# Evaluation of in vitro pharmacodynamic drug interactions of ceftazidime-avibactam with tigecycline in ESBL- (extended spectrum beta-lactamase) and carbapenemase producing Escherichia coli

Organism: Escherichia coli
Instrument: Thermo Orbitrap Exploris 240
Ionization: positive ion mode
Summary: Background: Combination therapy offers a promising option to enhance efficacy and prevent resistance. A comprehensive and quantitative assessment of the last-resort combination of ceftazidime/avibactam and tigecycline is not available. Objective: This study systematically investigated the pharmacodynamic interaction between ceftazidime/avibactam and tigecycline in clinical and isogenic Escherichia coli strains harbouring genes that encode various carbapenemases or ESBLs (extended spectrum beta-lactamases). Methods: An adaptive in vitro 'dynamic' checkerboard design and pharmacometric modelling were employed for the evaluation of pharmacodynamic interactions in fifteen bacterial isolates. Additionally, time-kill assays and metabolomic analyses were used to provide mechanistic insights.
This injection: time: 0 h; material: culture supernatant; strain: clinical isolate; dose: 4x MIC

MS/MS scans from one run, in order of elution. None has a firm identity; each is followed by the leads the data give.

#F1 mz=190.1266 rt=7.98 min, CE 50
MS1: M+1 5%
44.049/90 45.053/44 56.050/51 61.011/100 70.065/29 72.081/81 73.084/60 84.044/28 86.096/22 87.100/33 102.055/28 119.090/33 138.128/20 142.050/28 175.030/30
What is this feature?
Composition C8H17N2O3+; not identified further. The selected precursor is its M+1 isotope peak.

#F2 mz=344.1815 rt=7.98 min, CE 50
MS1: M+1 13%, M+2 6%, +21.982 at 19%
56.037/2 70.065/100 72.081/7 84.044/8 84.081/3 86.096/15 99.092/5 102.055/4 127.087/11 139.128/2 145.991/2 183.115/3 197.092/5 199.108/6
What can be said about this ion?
[M+H]+ of C15H25N3O6; a weak lead is Pro-Glu-Val, CC(C)C(NC(=O)C(CCC(=O)O)NC(=O)C1CCCN1)C(=O)O or something close to it.
Ranked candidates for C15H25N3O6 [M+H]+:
  55% Pro-Glu-Val, CC(C)C(NC(=O)C(CCC(=O)O)NC(=O)C1CCCN1)C(=O)O
  45% something else
Fragment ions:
  70.065 = C4H8N+
  72.081 = C4H10N+
  84.044 = C4H6NO+
  86.096 = C5H12N+
  99.092 = C5H11N2+
  102.055 = C4H8NO2+
  127.087 = C6H11N2O+
  197.092 = C9H13N2O3+
  199.108 = C9H15N2O3+

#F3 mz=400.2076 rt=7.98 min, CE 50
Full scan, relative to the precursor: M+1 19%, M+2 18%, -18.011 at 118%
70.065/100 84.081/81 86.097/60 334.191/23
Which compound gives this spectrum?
Ion formula probably C18H30N3O7+. This ion alone may not settle the call.
Fragment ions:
  70.065 = C4H8N+
  84.081 = C5H10N+
  86.097 = C5H12N+

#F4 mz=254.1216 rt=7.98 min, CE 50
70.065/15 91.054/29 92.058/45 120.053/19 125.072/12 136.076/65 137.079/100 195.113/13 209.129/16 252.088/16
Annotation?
Ion formula probably C12H17N2O4+. The selected precursor is its M+1 isotope peak.

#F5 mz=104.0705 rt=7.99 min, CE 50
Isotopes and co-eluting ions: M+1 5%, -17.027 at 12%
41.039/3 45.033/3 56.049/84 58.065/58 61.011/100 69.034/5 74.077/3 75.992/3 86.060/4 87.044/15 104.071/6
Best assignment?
C4H10NO2+; most likely C4H9NO2 as [M+H]+. No structure assigned.
Ranked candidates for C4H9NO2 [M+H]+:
  11% (3-aminooxetan-3-yl)methanol, NC1(CO)COC1
  89% something else
Fragment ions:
  56.049 = C3H6N+
  58.065 = C3H8N+
  69.034 = C4H5O+
  86.060 = C4H8NO+
  87.044 = C4H7O2+
  104.071 = precursor

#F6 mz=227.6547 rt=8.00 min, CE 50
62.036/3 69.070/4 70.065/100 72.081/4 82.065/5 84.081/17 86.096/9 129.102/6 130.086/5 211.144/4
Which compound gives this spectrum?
Unknown.

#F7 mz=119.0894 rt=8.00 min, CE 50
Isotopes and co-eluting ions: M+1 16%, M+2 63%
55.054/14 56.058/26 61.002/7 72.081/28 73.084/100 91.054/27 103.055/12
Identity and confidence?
Losses from the precursor: CH2O2 to 73.084.

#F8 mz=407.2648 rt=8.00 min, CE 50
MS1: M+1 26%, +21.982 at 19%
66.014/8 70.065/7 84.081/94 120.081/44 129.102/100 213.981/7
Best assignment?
[M+H]+ of C21H34N4O4; a weak lead is Lys-Phe-Leu, CC(C)CC(NC(=O)C(Cc1ccccc1)NC(=O)C(N)CCCCN)C(=O)O or something close to it. Likely class: Polypeptides.
Ranked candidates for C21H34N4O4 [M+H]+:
  8% Lys-Phe-Leu, CC(C)CC(NC(=O)C(Cc1ccccc1)NC(=O)C(N)CCCCN)C(=O)O
  5% Lys-Phe-Ile, CCC(C)C(NC(=O)C(Cc1ccccc1)NC(=O)C(N)CCCCN)C(=O)O
  87% something else
Fragment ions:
  70.065 = C4H8N+
  84.081 = C5H10N+
  120.081 = C8H10N+
  129.102 = C6H13N2O+
